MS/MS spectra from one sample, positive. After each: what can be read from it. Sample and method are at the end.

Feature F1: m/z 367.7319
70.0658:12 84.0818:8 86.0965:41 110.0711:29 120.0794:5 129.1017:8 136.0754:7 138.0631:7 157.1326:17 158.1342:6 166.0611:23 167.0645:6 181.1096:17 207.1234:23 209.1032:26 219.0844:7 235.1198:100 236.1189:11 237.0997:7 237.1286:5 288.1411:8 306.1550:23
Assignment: By mass alone: 86.0965 C5H12N+, 70.0658 C4H8N+. Possible markers: 86.0965 (leucine or isoleucine immonium). RT = 3.4 min

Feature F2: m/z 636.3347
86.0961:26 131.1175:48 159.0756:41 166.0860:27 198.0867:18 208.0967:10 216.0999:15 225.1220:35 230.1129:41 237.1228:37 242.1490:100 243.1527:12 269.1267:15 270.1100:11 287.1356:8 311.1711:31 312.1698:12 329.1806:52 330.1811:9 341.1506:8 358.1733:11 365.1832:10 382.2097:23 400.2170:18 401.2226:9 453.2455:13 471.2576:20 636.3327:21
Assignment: By mass alone: 159.0756 C6H11N2O3+, 86.0961 C5H12N+. Possible markers: 86.0961 (leucine or isoleucine immonium). RT = 3.0 min

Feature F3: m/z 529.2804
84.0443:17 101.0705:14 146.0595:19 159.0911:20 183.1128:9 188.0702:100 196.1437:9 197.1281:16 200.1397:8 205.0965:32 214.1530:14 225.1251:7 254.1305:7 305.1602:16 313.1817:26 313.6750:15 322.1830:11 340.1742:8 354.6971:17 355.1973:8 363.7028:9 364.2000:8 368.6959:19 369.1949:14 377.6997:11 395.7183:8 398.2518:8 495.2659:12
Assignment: By mass alone: 159.0911 C10H11N2+, 101.0705 C4H9N2O+, 84.0443 C4H6NO+. Possible markers: 159.0911 (tryptophan immonium), 84.0443 (glutamate or glutamine fragment). RT = 3.0 min

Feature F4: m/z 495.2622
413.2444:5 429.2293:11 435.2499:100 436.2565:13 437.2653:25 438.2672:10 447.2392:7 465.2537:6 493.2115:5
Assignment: Tentative formulas, best first: C23H45O7P2+ (score 0.09, explains 94%). RT = 5.6 min

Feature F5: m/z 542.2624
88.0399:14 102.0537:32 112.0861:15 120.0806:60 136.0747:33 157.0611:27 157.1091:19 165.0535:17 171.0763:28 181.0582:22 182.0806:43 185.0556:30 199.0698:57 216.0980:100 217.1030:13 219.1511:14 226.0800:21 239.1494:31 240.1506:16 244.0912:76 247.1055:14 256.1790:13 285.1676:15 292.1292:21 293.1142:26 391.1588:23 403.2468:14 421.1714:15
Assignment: By mass alone: 120.0806 C8H10N+, 112.0861 C5H10N3+, 102.0537 C4H8NO2+, 88.0399 C3H6NO2+. Possible markers: 120.0806 (phenylalanine immonium). RT = 2.8 min

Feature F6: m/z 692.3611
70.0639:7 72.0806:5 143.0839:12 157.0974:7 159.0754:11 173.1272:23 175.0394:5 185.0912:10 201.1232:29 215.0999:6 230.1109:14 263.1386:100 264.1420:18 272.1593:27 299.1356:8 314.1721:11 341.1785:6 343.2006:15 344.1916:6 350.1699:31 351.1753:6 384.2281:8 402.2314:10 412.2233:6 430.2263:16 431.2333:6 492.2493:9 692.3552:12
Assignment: By mass alone: 159.0754 C6H11N2O3+, 72.0806 C4H10N+. RT = 3.3 min

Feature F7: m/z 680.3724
84.0443:28[C4H6NO+] 86.0963:45[C5H12N+] 101.0706:64[C4H9N2O+] 120.0807:34[C8H10N+] 132.1011:22[C6H14NO2+] 157.1328:46[C8H17N2O+] 172.1085:29[C7H14N3O2+] 183.0758:25[C8H11N2O3+] 185.1272:33[C9H17N2O2+] 200.1024:100[C8H14N3O3+] 245.1861:56[C12H25N2O3+] 271.1397:45 309.6717:23 345.1883:44 423.2168:69 423.7218:24 436.2232:22 450.2281:23 458.7352:49 459.2355:35 467.2455:40[C17H35N6O9+] 522.7632:48 523.2655:31 549.7746:24 558.2829:94 558.7839:54 559.2798:23[C22H39N8O9+ (C8H11N lost)] 646.3353:46
Assignment: Best ion formula, uncertain: C30H50N9O9+. RT = 3.6 min

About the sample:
Source: Homo sapiens
Acquired on: maXis
Preparation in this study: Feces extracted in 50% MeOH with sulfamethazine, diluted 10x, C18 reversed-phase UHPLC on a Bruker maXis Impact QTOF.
Method: C18 RP-UHPLC, Bruker maXis Impact
Material: feces
Clinical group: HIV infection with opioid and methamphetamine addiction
Treatment: no buffer
Extract: 50% methanol
Study: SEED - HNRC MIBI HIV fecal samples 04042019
Tags: CMI, SEED, HIV, fecal, Human
Accession: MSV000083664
